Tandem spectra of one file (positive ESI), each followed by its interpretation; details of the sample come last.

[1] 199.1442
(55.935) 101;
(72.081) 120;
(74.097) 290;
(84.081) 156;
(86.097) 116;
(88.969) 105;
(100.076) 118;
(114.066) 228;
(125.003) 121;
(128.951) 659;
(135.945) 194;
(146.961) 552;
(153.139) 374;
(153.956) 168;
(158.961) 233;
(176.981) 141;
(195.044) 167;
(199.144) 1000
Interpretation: Best ion formula, uncertain: C10H19N2O2+. Another ion of the same compound would help confirm this. Retention 1.0 min.

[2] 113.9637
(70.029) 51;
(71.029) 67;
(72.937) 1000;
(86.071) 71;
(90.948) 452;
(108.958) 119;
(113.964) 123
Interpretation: Likely iron adduct ion: FeC2H4NO+. Retention 1.1 min.

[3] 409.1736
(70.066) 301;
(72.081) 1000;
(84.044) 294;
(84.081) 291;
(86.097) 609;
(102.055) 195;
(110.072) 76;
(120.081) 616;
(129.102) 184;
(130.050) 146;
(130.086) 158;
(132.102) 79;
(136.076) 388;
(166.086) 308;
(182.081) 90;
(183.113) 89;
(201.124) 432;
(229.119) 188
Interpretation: [M+H]+ of C18H24N4O7; a weak lead is Gln-Asp-Phe, NC(=O)CCC(N)C(=O)NC(CC(=O)O)C(=O)NC(Cc1ccccc1)C(=O)O or something close to it. Likely class: Polypeptides. A better scan would help confirm this. Retention 1.1 min.
Fragment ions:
m/z 229.119 C10H17N2O4+
m/z 201.124 C9H17N2O3+
m/z 183.113 C9H15N2O2+
m/z 182.081 C9H12NO3+
m/z 166.086 C9H12NO2+
m/z 136.076 C8H10NO+
m/z 132.102 C6H14NO2+
m/z 130.086 C6H12NO2+
m/z 130.050 C5H8NO3+
m/z 129.102 C6H13N2O+
m/z 120.081 C8H10N+
m/z 110.072 C5H8N3+
m/z 102.055 C4H8NO2+
m/z 86.097 C5H12N+
m/z 84.081 C5H10N+
m/z 84.044 C4H6NO+
m/z 72.081 C4H10N+
m/z 70.066 C4H8N+
Candidates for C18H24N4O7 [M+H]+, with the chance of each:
Gln-Asp-Phe, NC(=O)CCC(N)C(=O)NC(CC(=O)O)C(=O)NC(Cc1ccccc1)C(=O)O (59%)
not listed (41%)

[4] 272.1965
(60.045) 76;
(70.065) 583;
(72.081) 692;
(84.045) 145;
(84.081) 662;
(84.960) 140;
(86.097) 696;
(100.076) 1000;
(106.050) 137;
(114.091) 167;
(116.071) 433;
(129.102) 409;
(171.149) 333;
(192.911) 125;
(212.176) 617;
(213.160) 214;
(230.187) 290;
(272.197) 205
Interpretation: [M+H]+ of C13H25N3O3; best candidate, uncertain: N-[4-[3-acetamidopropyl(acetyl)amino]butyl]acetamide, CC(=O)NCCCCN(CCCNC(C)=O)C(C)=O. Likely class: Carboxylic acids and derivatives. Retention 1.0 min.
Fragment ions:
m/z 272.197 precursor
m/z 230.187 C11H24N3O2+
m/z 213.160 C11H21N2O2+
m/z 212.176 C11H22N3O+
m/z 171.149 C9H19N2O+
m/z 129.102 C6H13N2O+
m/z 116.071 C5H10NO2+
m/z 114.091 C6H12NO+
m/z 106.050 C3H8NO3+
m/z 100.076 C5H10NO+
m/z 86.097 C5H12N+
m/z 84.081 C5H10N+
m/z 84.045 C4H6NO+
m/z 72.081 C4H10N+
m/z 70.065 C4H8N+
m/z 60.045 C2H6NO+
Candidates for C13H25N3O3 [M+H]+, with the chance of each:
N-[4-[3-acetamidopropyl(acetyl)amino]butyl]acetamide, CC(=O)NCCCCN(CCCNC(C)=O)C(C)=O (53%)
not listed (47%)

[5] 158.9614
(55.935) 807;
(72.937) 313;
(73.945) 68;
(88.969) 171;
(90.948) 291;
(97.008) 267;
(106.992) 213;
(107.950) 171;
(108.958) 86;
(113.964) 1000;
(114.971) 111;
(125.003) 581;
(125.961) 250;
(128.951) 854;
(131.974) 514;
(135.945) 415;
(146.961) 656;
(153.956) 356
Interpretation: Likely inorganic or metal-containing ion. Retention 1.1 min.

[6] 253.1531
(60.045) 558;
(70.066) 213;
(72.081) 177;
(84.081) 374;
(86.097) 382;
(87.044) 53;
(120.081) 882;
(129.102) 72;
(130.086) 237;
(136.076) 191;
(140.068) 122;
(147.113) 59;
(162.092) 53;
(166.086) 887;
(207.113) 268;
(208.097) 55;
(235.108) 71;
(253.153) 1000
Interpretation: Best ion formula, uncertain: C11H22N2NaO3+. Likely class: Carboxylic acids and derivatives. Retention 1.0 min.
Fragment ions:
m/z 253.153 precursor
m/z 166.086 C9H12NO2+
m/z 162.092 C10H12NO+
m/z 147.113 C6H15N2O2+
m/z 140.068 C5H11NNaO2+
m/z 136.076 C8H10NO+
m/z 130.086 C6H12NO2+
m/z 129.102 C6H13N2O+
m/z 120.081 C8H10N+
m/z 87.044 C4H7O2+
m/z 86.097 C5H12N+
m/z 84.081 C5H10N+
m/z 72.081 C4H10N+
m/z 70.066 C4H8N+
m/z 60.045 C2H6NO+

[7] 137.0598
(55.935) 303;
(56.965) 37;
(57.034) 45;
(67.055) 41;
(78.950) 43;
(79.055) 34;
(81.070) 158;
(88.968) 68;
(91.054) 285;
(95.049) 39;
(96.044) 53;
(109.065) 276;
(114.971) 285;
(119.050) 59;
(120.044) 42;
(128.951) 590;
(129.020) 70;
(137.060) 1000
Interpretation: Composition C8H9O2+; not identified further. Retention 1.1 min.

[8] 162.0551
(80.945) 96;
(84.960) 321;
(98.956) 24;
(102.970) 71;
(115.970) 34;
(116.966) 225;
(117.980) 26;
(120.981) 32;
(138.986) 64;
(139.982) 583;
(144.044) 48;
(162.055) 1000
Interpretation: Likely magnesium adduct ion: MgC3H12N3OS+. Retention 1.0 min.

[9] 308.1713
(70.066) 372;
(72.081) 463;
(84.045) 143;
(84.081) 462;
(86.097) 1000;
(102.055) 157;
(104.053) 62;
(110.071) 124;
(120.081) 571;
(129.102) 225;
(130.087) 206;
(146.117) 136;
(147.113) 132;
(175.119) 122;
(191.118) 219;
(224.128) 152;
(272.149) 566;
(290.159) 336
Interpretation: Best ion formula, uncertain: C13H26NO7+. Retention 1.0 min.
Fragment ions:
m/z 290.159 C13H24NO6+
m/z 272.149 C13H22NO5+
m/z 224.128 C12H18NO3+
m/z 146.117 C7H16NO2+
m/z 130.087 C6H12NO2+
m/z 120.081 C8H10N+
m/z 102.055 C4H8NO2+
m/z 86.097 C5H12N+
m/z 84.081 C5H10N+
m/z 84.045 C4H6NO+
m/z 72.081 C4H10N+
m/z 70.066 C4H8N+

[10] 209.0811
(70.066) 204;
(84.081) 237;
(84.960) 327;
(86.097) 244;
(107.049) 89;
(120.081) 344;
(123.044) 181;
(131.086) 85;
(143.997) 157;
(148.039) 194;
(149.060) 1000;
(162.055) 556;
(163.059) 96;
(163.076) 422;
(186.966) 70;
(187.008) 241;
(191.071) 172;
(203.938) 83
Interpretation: Losses from the precursor: H2O to 191.071, CH2O2 to 163.076, C2H4O2 to 149.060. Low-mass fragments fit 131.086 C10H11+, 70.066 C4H8N+. Often a marker: 70.066 (proline immonium); isomers are possible. Retention 1.0 min.

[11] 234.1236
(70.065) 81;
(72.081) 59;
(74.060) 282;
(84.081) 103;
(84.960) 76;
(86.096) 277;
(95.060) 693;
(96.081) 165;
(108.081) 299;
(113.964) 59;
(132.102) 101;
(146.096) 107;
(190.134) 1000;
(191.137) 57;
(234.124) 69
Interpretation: Best ion formula, uncertain: C12H16N3O2+. Retention 1.0 min.
Fragment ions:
m/z 234.124 precursor
m/z 190.134 C11H16N3+
m/z 146.096 C10H12N+
m/z 108.081 C7H10N+
m/z 96.081 C6H10N+
m/z 95.060 C5H7N2+
m/z 86.096 C5H12N+
m/z 84.081 C5H10N+
m/z 74.060 C3H8NO+
m/z 72.081 C4H10N+
m/z 70.065 C4H8N+
Candidates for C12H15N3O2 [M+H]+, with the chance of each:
Cc1ccc(C)n1C(Cc1cnc[nH]1)C(=O)O (41%)
Cc1cc(C(=O)O)c(C)n1CCc1cnc[nH]1 (9%)
not listed (50%)

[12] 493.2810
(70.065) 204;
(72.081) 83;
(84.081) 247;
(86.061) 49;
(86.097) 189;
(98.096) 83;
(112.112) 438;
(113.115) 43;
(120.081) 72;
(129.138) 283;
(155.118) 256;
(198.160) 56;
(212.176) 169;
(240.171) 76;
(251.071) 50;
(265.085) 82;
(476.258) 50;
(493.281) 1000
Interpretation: [M+H]+ of C28H36N4O4; a weak lead is O=C1C2c3cc(ccc3OC2c2ccc(O)cc2)C2CC(O)=NCCCN1CCCCNCCCN2 or something close to it. Retention 1.1 min.
Fragment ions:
m/z 493.281 precursor
m/z 476.258 C28H34N3O4+
m/z 265.085 C17H13O3+
m/z 251.071 C16H11O3+
m/z 240.171 C12H22N3O2+
m/z 212.176 C11H22N3O+
m/z 198.160 C10H20N3O+
m/z 155.118 C8H15N2O+
m/z 129.138 C7H17N2+
m/z 120.081 C8H10N+
m/z 112.112 C7H14N+
m/z 98.096 C6H12N+
m/z 86.097 C5H12N+
m/z 86.061 C4H8NO+
m/z 84.081 C5H10N+
m/z 72.081 C4H10N+
m/z 70.065 C4H8N+
Candidates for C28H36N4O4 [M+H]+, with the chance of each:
O=C1C2c3cc(ccc3OC2c2ccc(O)cc2)C2CC(O)=NCCCN1CCCCNCCCN2 (36%)
O=C1CC2NCCCNCCCCN(CCCN1)C(=O)C1c3c(cccc32)OC1c1ccc(O)cc1 (12%)
O=C1CC2NCCCNCCCCN(CCCN1)C(=O)C=Cc1ccc(O)c(c1)Oc1ccc2cc1 (9%)
O=C1CC2NCCCCNCCCN(CCCN1)C(=O)C1c3cc2ccc3OC1c1ccc(O)cc1 (6%)
not listed (37%)

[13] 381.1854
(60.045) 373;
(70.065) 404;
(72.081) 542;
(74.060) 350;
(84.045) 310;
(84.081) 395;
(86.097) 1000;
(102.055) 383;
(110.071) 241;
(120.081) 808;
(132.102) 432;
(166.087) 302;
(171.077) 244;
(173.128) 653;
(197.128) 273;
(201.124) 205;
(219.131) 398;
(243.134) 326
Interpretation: C15H29N2O9+; most likely C15H28N2O9 as [M+H]+. No structure assigned. Retention 1.1 min.
Fragment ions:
m/z 243.134 C11H19N2O4+
m/z 201.124 C9H17N2O3+
m/z 197.128 C10H17N2O2+
m/z 173.128 C8H17N2O2+
m/z 171.077 C7H11N2O3+
m/z 166.087 C9H12NO2+
m/z 132.102 C6H14NO2+
m/z 120.081 C8H10N+
m/z 102.055 C4H8NO2+
m/z 86.097 C5H12N+
m/z 84.081 C5H10N+
m/z 84.045 C4H6NO+
m/z 74.060 C3H8NO+
m/z 72.081 C4H10N+
m/z 70.065 C4H8N+
m/z 60.045 C2H6NO+

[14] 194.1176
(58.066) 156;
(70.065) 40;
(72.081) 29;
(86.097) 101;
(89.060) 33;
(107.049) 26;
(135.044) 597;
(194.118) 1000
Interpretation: [M]+ of C11H16NO2; best candidate, uncertain: (4-carboxyphenyl)methyl-trimethylazanium, C[N+](C)(C)Cc1ccc(C(=O)O)cc1. Retention 1.1 min.
Fragment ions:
m/z 194.118 precursor
m/z 135.044 C8H7O2+
m/z 107.049 C7H7O+
m/z 86.097 C5H12N+
m/z 72.081 C4H10N+
m/z 70.065 C4H8N+
m/z 58.066 C3H8N+
Candidates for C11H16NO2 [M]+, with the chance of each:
(4-carboxyphenyl)methyl-trimethylazanium, C[N+](C)(C)Cc1ccc(C(=O)O)cc1 (55%)
(3-carboxyphenyl)methyl-trimethylazanium, C[N+](C)(C)Cc1cccc(C(=O)O)c1 (6%)
not listed (39%)

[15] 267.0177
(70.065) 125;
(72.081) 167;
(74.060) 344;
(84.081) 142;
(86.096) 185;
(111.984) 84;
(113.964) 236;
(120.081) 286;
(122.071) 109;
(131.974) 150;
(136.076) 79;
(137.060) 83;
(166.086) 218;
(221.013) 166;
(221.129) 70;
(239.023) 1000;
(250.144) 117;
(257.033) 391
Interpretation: Likely metal adduct ion. A better scan would help confirm this. Retention 1.1 min.

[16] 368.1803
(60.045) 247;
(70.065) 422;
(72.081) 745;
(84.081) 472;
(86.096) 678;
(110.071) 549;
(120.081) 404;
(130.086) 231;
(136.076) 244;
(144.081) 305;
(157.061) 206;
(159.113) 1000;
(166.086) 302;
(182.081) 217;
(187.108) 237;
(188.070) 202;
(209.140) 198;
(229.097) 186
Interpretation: [M+H]+ of C17H25N3O6; a weak lead is Ser-Val-Tyr, CC(C)C(NC(=O)C(N)CO)C(=O)NC(Cc1ccc(O)cc1)C(=O)O or something close to it. Retention 1.0 min.
Fragment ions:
m/z 209.140 C9H21O5+
m/z 188.070 C11H10NO2+
m/z 187.108 C8H15N2O3+
m/z 182.081 C9H12NO3+
m/z 166.086 C9H12NO2+
m/z 159.113 C7H15N2O2+
m/z 157.061 C6H9N2O3+
m/z 144.081 C10H10N+
m/z 136.076 C8H10NO+
m/z 130.086 C6H12NO2+
m/z 120.081 C8H10N+
m/z 110.071 C5H8N3+
m/z 86.096 C5H12N+
m/z 84.081 C5H10N+
m/z 72.081 C4H10N+
m/z 70.065 C4H8N+
m/z 60.045 C2H6NO+
Candidates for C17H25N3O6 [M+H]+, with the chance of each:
Ser-Val-Tyr, CC(C)C(NC(=O)C(N)CO)C(=O)NC(Cc1ccc(O)cc1)C(=O)O (28%)
Val-Ser-Tyr, CC(C)C(N)C(=O)NC(CO)C(=O)NC(Cc1ccc(O)cc1)C(=O)O (5%)
not listed (67%)

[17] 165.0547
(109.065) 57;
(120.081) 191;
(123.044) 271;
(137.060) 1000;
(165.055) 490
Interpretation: Losses from the precursor: CO to 137.060, C2H2O to 123.044. Tentative formulas, best first: C9H9O3+ 0.94. If C9H9O3+: peaks explained: 137.060 C8H9O2+, 123.044 C7H7O2+, 109.065 C7H9O+. Retention 1.0 min.

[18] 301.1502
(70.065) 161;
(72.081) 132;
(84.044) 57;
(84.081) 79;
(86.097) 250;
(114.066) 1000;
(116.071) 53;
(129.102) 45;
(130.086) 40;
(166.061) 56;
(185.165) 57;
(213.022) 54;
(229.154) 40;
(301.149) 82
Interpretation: C12H21N4O5+; most likely C12H20N4O5 as [M+H]+. No structure assigned. Retention 1.0 min.
Fragment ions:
m/z 301.149 precursor
m/z 229.154 C11H21N2O3+
m/z 185.165 C10H21N2O+
m/z 166.061 C7H8N3O2+
m/z 130.086 C6H12NO2+
m/z 129.102 C6H13N2O+
m/z 114.066 C4H8N3O+
m/z 86.097 C5H12N+
m/z 84.081 C5H10N+
m/z 84.044 C4H6NO+
m/z 72.081 C4H10N+
m/z 70.065 C4H8N+

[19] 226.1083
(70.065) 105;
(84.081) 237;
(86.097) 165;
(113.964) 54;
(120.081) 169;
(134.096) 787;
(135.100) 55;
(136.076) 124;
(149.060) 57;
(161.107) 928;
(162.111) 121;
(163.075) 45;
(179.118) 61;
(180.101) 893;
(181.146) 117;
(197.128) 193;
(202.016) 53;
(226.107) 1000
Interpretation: C11H16NO4+; most likely C11H15NO4 as [M+H]+. No structure assigned. Likely class: Carboxylic acids and derivatives. Retention 1.1 min.
Fragment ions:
m/z 226.107 precursor
m/z 180.101 C10H14NO2+
m/z 163.075 C10H11O2+
m/z 149.060 C9H9O2+
m/z 136.076 C8H10NO+
m/z 134.096 C9H12N+
m/z 120.081 C8H10N+
m/z 86.097 C5H12N+
m/z 84.081 C5H10N+
m/z 70.065 C4H8N+

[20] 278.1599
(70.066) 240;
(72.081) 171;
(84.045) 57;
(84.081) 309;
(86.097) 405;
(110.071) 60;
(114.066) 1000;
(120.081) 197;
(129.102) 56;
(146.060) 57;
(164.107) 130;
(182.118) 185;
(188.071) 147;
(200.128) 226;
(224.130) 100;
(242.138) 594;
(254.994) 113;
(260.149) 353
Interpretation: C12H24NO6+; most likely C12H23NO6 as [M+H]+. No structure assigned. Retention 1.1 min.
Fragment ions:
m/z 260.149 C12H22NO5+
m/z 242.138 C12H20NO4+
m/z 200.128 C10H18NO3+
m/z 182.118 C10H16NO2+
m/z 164.107 C10H14NO+
m/z 146.060 C9H8NO+
m/z 120.081 C8H10N+
m/z 86.097 C5H12N+
m/z 84.081 C5H10N+
m/z 84.045 C4H6NO+
m/z 72.081 C4H10N+
m/z 70.066 C4H8N+

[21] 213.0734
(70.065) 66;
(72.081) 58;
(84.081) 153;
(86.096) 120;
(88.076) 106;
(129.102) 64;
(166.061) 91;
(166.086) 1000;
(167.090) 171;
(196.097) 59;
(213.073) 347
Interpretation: Low-mass fragments fit 70.065 C4H8N+. Retention 1.1 min.

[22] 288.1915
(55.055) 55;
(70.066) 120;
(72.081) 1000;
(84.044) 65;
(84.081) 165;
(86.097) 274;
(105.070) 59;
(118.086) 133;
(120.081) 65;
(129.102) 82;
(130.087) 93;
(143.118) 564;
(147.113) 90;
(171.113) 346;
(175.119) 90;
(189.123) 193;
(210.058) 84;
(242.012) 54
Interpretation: [M+H]+ of C13H25N3O4; a weak lead is Val-Ala-Val, CC(NC(=O)C(N)C(C)C)C(=O)NC(C(=O)O)C(C)C or something close to it. Likely class: Polypeptides. Retention 1.0 min.
Fragment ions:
m/z 189.123 C8H17N2O3+
m/z 171.113 C8H15N2O2+
m/z 147.113 C6H15N2O2+
m/z 143.118 C7H15N2O+
m/z 130.087 C6H12NO2+
m/z 129.102 C6H13N2O+
m/z 120.081 C8H10N+
m/z 118.086 C5H12NO2+
m/z 105.070 C8H9+
m/z 86.097 C5H12N+
m/z 84.081 C5H10N+
m/z 84.044 C4H6NO+
m/z 72.081 C4H10N+
m/z 70.066 C4H8N+
m/z 55.055 C4H7+
Candidates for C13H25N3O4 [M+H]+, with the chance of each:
Val-Ala-Val, CC(NC(=O)C(N)C(C)C)C(=O)NC(C(=O)O)C(C)C (50%)
not listed (50%)

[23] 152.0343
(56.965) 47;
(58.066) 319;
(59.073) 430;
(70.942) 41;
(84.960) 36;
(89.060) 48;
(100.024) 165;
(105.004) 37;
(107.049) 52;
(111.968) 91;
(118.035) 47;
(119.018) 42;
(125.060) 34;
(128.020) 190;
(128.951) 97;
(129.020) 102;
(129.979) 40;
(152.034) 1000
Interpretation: Low-mass fragments fit 89.060 C4H9O2+. Retention 1.0 min.

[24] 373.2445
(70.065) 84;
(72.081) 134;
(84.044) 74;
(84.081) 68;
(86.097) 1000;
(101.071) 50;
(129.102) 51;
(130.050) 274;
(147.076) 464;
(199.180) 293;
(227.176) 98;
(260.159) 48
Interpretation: [M+H]+ of C17H32N4O5; a weak lead is Ile-Ile-Gln, CCC(C)C(N)C(=O)NC(C(=O)NC(CCC(N)=O)C(=O)O)C(C)CC or something close to it. Retention 1.1 min.
Fragment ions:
m/z 260.159 C11H22N3O4+
m/z 227.176 C12H23N2O2+
m/z 199.180 C11H23N2O+
m/z 147.076 C5H11N2O3+
m/z 130.050 C5H8NO3+
m/z 129.102 C6H13N2O+
m/z 101.071 C4H9N2O+
m/z 86.097 C5H12N+
m/z 84.081 C5H10N+
m/z 84.044 C4H6NO+
m/z 72.081 C4H10N+
m/z 70.065 C4H8N+
Candidates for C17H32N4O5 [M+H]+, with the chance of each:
Ile-Ile-Gln, CCC(C)C(N)C(=O)NC(C(=O)NC(CCC(N)=O)C(=O)O)C(C)CC (12%)
Ile-Leu-Gln, CCC(C)C(N)C(=O)NC(CC(C)C)C(=O)NC(CCC(N)=O)C(=O)O (4%)
Leu-Leu-Gln, CC(C)CC(N)C(=O)NC(CC(C)C)C(=O)NC(CCC(N)=O)C(=O)O (3%)
not listed (81%)

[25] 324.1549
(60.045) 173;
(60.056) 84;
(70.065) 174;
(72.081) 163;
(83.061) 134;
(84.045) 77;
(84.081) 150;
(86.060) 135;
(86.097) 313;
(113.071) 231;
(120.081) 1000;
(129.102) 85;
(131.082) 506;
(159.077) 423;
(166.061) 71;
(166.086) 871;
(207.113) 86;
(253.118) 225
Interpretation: [M+H]+ of C15H21N3O5; probably Ala-Ser-Phe, CC(N)C(=O)NC(CO)C(=O)NC(Cc1ccccc1)C(=O)O or a near isomer. Retention 1.1 min.
Fragment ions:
m/z 253.118 C12H17N2O4+
m/z 207.113 C11H15N2O2+
m/z 166.086 C9H12NO2+
m/z 166.061 C7H8N3O2+
m/z 159.077 C6H11N2O3+
m/z 131.082 C5H11N2O2+
m/z 129.102 C6H13N2O+
m/z 120.081 C8H10N+
m/z 113.071 C5H9N2O+
m/z 86.097 C5H12N+
m/z 86.060 C4H8NO+
m/z 84.081 C5H10N+
m/z 84.045 C4H6NO+
m/z 83.061 C4H7N2+
m/z 72.081 C4H10N+
m/z 70.065 C4H8N+
m/z 60.045 C2H6NO+
Candidates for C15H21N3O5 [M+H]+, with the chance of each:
Ala-Ser-Phe, CC(N)C(=O)NC(CO)C(=O)NC(Cc1ccccc1)C(=O)O (76%)
not listed (24%)
